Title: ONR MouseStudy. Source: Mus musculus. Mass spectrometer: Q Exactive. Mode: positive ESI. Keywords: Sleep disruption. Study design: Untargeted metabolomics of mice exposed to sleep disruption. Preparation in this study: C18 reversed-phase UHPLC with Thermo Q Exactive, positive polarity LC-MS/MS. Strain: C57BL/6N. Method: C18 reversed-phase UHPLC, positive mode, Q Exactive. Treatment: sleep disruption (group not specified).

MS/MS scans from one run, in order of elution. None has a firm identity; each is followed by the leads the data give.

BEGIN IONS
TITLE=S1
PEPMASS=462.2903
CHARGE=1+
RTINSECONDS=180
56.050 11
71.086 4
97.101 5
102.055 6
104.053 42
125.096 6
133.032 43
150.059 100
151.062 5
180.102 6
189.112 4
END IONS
Tentative composition C23H44NO6S+.
Peak formulas, by exact mass: 56.050 = C3H6N+ | 97.101 = C7H13+ | 102.055 = C4H8NO2+ | 104.053 = C4H10NS+ | 125.096 = C8H13O+ | 133.032 = C5H9O2S+ | 150.059 = C5H12NO2S+ | 180.102 = C10H14NO2+ | 189.112 = C9H17O4+

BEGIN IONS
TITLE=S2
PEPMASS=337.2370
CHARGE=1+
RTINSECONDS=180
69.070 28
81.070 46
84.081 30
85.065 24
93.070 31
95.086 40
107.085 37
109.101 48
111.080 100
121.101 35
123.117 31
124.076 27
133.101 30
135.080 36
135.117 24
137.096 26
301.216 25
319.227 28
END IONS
Mass differences fit H2O to 319.227, 2 H2O to 301.216. Low-mass fragments fit 137.096 C9H13O+, 135.117 C10H15+, 123.117 C9H15+, 109.101 C8H13+, 107.085 C8H11+, 95.086 C7H11+, 93.070 C7H9+, 84.081 C5H10N+, 81.070 C6H9+, 69.070 C5H9+.

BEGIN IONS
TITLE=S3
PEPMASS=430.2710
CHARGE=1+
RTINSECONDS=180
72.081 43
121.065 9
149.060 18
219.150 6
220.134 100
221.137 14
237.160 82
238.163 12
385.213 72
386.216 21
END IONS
Mass differences fit C2H7N to 385.213. Low-mass fragments fit 72.081 C4H10N+.

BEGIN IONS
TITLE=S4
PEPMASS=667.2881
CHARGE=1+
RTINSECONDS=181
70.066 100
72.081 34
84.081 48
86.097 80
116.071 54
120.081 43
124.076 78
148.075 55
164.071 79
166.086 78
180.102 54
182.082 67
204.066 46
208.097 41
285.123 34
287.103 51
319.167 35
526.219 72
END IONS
Tentative composition C35H43N2O11+. A better scan would help confirm this.
Peak formulas, by exact mass: 70.066 = C4H8N+ | 72.081 = C4H10N+ | 84.081 = C5H10N+ | 86.097 = C5H12N+ | 116.071 = C5H10NO2+ | 120.081 = C8H10N+ | 124.076 = C7H10NO+ | 148.075 = C9H10NO+ | 164.071 = C9H10NO2+ | 166.086 = C9H12NO2+ | 180.102 = C10H14NO2+ | 182.082 = C9H12NO3+ | 204.066 = C11H10NO3+ | 208.097 = C11H14NO3+ | 285.123 = C16H17N2O3+ | 287.103 = C15H15N2O4+ | 319.167 = C17H23N2O4+

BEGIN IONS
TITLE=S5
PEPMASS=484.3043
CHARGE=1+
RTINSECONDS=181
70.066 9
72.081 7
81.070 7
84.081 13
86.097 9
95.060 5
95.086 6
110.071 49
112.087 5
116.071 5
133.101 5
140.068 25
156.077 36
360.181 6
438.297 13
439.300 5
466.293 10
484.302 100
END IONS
Tentative composition C24H42N3O7+. A better scan would help confirm this.
Peak formulas, by exact mass: 70.066 = C4H8N+ | 72.081 = C4H10N+ | 81.070 = C6H9+ | 84.081 = C5H10N+ | 86.097 = C5H12N+ | 95.060 = C5H7N2+ | 95.086 = C7H11+ | 110.071 = C5H8N3+ | 112.087 = C5H10N3+ | 116.071 = C5H10NO2+ | 156.077 = C6H10N3O2+ | 438.297 = C23H40N3O5+ loss of CH2O2 | 466.293 = C24H40N3O6+ loss of H2O | 484.302 = C24H42N3O7+ precursor

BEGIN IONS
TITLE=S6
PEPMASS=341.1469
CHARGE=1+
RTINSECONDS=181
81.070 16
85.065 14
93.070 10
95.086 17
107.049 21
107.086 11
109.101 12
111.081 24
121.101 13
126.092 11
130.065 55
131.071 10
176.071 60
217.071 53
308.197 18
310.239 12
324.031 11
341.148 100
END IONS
Low-mass fragments fit 130.065 C9H8N+, 109.101 C8H13+, 107.086 C8H11+, 95.086 C7H11+, 93.070 C7H9+, 81.070 C6H9+.

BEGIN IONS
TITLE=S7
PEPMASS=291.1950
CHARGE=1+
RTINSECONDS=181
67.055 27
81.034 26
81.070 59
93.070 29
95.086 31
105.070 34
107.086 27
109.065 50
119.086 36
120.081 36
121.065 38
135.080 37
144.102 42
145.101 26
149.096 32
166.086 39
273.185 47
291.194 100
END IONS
Mass differences fit H2O to 273.185. Low-mass fragments fit 145.101 C11H13+, 119.086 C9H11+, 107.086 C8H11+, 105.070 C8H9+, 95.086 C7H11+, 93.070 C7H9+, 81.070 C6H9+, 67.055 C5H7+.

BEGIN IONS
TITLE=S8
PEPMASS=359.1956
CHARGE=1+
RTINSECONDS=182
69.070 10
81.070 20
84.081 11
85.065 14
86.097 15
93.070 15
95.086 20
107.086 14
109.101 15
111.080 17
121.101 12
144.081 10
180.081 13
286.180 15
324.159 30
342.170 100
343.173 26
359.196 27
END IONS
C20H27N2O4+; most likely C20H26N2O4 as [M+H]+. No structure assigned. A better scan would help confirm this.
Peak formulas, by exact mass: 69.070 = C5H9+ | 81.070 = C6H9+ | 84.081 = C5H10N+ | 85.065 = C5H9O+ | 86.097 = C5H12N+ | 93.070 = C7H9+ | 95.086 = C7H11+ | 107.086 = C8H11+ | 109.101 = C8H13+ | 111.080 = C7H11O+ | 144.081 = C10H10N+ | 180.081 = C13H10N+ | 286.180 = C18H24NO2+ loss of C2H3NO2 | 324.159 = C20H22NO3+ loss of H2O + NH3 | 342.170 = C20H24NO4+ loss of NH3 | 359.196 = C20H27N2O4+ precursor
Possible structures for C20H26N2O4 [M+H]+ (probability): O=C(O)CCCCCCCC1NC(C(=O)O)Cc2c1[nH]c1ccccc21 (in silico) 14% | not listed 86%

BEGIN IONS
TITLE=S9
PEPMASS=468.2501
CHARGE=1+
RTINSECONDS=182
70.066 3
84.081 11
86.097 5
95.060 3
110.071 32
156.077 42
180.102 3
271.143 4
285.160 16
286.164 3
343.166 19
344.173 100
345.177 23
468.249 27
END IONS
Low-mass fragments fit 84.081 C5H10N+. Candidate ion formulas, none certain: C26H34N3O5+ (score 0.08, explains 87%).

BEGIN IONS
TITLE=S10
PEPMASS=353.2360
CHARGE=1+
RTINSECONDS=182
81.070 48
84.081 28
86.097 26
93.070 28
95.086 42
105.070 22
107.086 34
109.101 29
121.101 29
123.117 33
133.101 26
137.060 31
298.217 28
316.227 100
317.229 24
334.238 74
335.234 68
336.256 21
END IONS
Low-mass fragments fit 123.117 C9H15+, 109.101 C8H13+, 107.086 C8H11+, 105.070 C8H9+, 95.086 C7H11+, 93.070 C7H9+, 86.097 C5H12N+, 84.081 C5H10N+, 81.070 C6H9+.

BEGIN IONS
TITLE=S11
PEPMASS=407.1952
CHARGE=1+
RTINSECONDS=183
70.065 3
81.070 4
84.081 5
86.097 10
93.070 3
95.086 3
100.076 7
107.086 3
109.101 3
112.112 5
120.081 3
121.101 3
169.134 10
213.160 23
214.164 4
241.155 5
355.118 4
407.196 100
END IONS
Low-mass fragments fit 120.081 C8H10N+, 112.112 C7H14N+, 109.101 C8H13+, 107.086 C8H11+, 95.086 C7H11+, 93.070 C7H9+, 86.097 C5H12N+, 84.081 C5H10N+, 81.070 C6H9+, 70.065 C4H8N+. Candidate ion formulas, none certain: C24H27N2O4+ (score 0.10, explains 91%).

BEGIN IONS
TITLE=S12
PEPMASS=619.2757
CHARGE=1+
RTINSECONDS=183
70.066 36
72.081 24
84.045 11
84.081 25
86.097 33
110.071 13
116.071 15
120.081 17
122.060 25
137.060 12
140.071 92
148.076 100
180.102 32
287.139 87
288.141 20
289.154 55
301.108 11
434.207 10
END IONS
C33H39N4O8+; most likely C33H38N4O8 as [M+H]+. No structure assigned. Likely class: Tetrapyrroles and derivatives.
Peak formulas, by exact mass: 70.066 = C4H8N+ | 72.081 = C4H10N+ | 84.045 = C4H6NO+ | 84.081 = C5H10N+ | 86.097 = C5H12N+ | 110.071 = C5H8N3+ | 116.071 = C5H10NO2+ | 120.081 = C8H10N+ | 122.060 = C7H8NO+ | 137.060 = C8H9O2+ | 140.071 = C7H10NO2+ | 148.076 = C9H10NO+ | 180.102 = C10H14NO2+ | 287.139 = C16H19N2O3+ | 289.154 = C16H21N2O3+ | 434.207 = C25H28N3O4+
Possible structures for C33H38N4O8 [M+H]+ (probability): C=CC1=C(C)C(Cc2[nH]c(C3c4[nH]c(CC5NC(=O)C(C)=C5CCO)c(C)c4C(=O)C3C(=O)O)c(CCC(=O)O)c2C)NC1=O (in silico) 19% | not listed 81%

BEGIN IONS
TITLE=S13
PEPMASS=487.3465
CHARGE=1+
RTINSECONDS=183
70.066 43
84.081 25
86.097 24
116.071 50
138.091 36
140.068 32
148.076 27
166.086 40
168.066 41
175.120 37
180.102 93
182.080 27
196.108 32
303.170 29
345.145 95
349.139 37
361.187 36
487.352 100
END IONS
Low-mass fragments fit 116.071 C5H10NO2+, 86.097 C5H12N+, 84.081 C5H10N+, 70.066 C4H8N+.

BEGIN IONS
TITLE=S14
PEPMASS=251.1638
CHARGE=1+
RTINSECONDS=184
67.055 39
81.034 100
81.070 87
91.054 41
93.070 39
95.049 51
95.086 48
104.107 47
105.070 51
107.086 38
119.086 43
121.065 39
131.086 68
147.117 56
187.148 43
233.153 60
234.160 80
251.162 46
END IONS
Mass differences fit H2O to 233.153, CH2O2 + H2O to 187.148. Low-mass fragments fit 147.117 C11H15+, 131.086 C10H11+, 119.086 C9H11+, 107.086 C8H11+, 105.070 C8H9+, 104.107 C5H14NO+, 95.086 C7H11+, 93.070 C7H9+, 91.054 C7H7+, 81.070 C6H9+, 67.055 C5H7+.

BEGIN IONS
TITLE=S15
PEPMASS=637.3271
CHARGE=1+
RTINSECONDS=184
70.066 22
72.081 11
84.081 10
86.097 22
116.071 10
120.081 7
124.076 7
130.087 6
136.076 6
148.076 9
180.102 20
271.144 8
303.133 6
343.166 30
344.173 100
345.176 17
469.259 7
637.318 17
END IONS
Low-mass fragments fit 130.087 C6H12NO2+, 124.076 C7H10NO+, 120.081 C8H10N+, 116.071 C5H10NO2+, 86.097 C5H12N+, 84.081 C5H10N+, 72.081 C4H10N+, 70.066 C4H8N+.
